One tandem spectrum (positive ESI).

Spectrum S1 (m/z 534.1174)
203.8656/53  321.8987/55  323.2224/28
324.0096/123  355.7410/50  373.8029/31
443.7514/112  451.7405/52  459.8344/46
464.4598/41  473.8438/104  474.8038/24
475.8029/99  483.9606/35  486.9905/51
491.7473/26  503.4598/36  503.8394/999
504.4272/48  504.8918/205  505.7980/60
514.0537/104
Likely inorganic or metal-containing ion. Retention time: 5.8 min.

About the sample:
Sample origin: Fungi
Mass spectrometer: amaZon X
Preparation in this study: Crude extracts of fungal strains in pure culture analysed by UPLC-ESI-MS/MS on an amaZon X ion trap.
Material: crude extract of pure fungal culture
Method: UPLC-ESI-MS/MS, amaZon X
Setting: root endosphere isolate
Dataset: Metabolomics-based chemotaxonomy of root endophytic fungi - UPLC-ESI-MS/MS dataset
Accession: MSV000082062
